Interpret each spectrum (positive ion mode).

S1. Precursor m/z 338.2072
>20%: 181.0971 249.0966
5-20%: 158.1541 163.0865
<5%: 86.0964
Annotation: Best ion formula, uncertain: C17H28N3O4+. Confidence 0.54. It comes off at 156 s.
Fragment ions: 86.0964 C5H12N+ | 158.1541 C9H20NO+ | 163.0865 C9H11N2O+ | 181.0971 C9H13N2O2+

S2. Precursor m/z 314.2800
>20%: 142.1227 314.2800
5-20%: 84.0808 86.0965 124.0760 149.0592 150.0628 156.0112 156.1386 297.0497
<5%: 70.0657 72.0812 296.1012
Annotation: Candidate ion formulas, none certain: C17H36N3O2+ (65% of fragment height). The first would be C17H35N3O2 as [M+H]+. Assuming C17H36N3O2+: assigned ions: 156.1386 C9H18NO+, 149.0592 C9H9O2+, 142.1227 C8H16NO+, 124.0760 C7H10NO+, 86.0965 C5H12N+, 84.0808 C5H10N+, 72.0812 C4H10N+, 70.0657 C4H8N+. It comes off at 167 s.

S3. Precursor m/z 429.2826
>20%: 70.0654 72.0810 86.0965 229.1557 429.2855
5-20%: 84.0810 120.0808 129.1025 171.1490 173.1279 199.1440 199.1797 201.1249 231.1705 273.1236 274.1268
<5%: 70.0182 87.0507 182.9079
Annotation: Low-mass fragments fit 171.1490 C9H19N2O+, 129.1025 C6H13N2O+, 120.0808 C8H10N+, 86.0965 C5H12N+, 84.0810 C5H10N+, 72.0810 C4H10N+, 70.0654 C4H8N+. It comes off at 164 s.

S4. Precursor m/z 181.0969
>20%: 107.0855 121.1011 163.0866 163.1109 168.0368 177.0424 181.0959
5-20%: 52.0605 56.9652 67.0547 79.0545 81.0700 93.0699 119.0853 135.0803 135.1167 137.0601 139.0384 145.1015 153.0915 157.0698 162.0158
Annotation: Best ion formula, uncertain: C9H13N2O2+. It comes off at 151 s.

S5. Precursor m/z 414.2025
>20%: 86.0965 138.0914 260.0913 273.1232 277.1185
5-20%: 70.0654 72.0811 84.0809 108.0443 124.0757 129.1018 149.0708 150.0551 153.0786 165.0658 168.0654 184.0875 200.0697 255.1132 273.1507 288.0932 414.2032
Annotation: Candidate ion formulas, none certain: C22H28N3O5+ (97% of fragment height). The first would be C22H27N3O5 as [M+H]+. Assuming C22H28N3O5+: main product ions: 277.1185 C14H17N2O4+, 273.1232 C15H17N2O3+, 260.0913 C14H14NO4+, 255.1132 C15H15N2O2+, 200.0697 C12H10NO2+, 184.0875 C11H10N3+, 168.0654 C8H10NO3+, 165.0658 C8H9N2O2+, 150.0551 C8H8NO2+, 149.0708 C8H9N2O+, 138.0914 C8H12NO+, 129.1018 C6H13N2O+, 124.0757 C7H10NO+, 108.0443 C6H6NO+, 86.0965 C5H12N+, 84.0809 C5H10N+, 72.0811 C4H10N+, 70.0654 C4H8N+. It comes off at 159 s.

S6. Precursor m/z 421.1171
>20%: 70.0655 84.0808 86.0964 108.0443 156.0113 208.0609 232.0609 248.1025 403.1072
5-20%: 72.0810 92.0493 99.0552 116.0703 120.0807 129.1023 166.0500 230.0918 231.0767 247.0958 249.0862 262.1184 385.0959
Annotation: Best ion formula, uncertain: C18H21N4O6S+. Class: Benzene and substituted derivatives. Confidence 0.70. It comes off at 154 s.
Fragment ions: 70.0655 C4H8N+ | 72.0810 C4H10N+ | 84.0808 C5H10N+ | 86.0964 C5H12N+ | 92.0493 C6H6N+ | 99.0552 C4H7N2O+ | 108.0443 C6H6NO+ | 116.0703 C5H10NO2+ | 120.0807 C8H10N+ | 129.1023 C6H13N2O+ | 156.0113 C6H6NO2S+ | 166.0500 C8H8NO3+ | 208.0609 C10H10NO4+ | 230.0918 C12H12N3O2+ | 232.0609 C12H10NO4+ | 247.0958 C14H15O4+ | 248.1025 C12H14N3O3+ | 249.0862 C12H13N2O4+ | 262.1184 C13H16N3O3+ | 385.0959 C18H17N4O4S+ (2 H2O lost) | 403.1072 C18H19N4O5S+ (H2O lost)

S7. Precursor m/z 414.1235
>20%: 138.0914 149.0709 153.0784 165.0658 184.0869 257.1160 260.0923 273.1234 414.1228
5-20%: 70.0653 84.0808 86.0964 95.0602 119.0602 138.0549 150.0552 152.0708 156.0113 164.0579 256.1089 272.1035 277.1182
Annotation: Low-mass fragments fit 152.0708 C8H10NO2+, 138.0914 C8H12NO+, 138.0549 C7H8NO2+, 119.0602 C7H7N2+, 95.0602 C5H7N2+, 86.0964 C5H12N+, 84.0808 C5H10N+, 70.0653 C4H8N+. It comes off at 155 s.

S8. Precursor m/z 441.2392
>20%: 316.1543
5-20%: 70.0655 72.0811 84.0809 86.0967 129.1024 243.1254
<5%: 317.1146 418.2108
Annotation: Low-mass fragments fit 129.1024 C6H13N2O+, 86.0967 C5H12N+, 84.0809 C5H10N+, 72.0811 C4H10N+, 70.0655 C4H8N+. Candidate ion formulas, none certain: C25H33N2O5+ (82% of fragment height). It comes off at 158 s.

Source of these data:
Organism or sample type: Homo sapiens
Mass spectrometer: Q Exactive
Sample metadata: clinical group: rheumatoid arthritis; time: 14 days after diet start; material: feces; treatment: Rox diet
Title: Pilot Data - Human Rheumatoid arthritis
Accession: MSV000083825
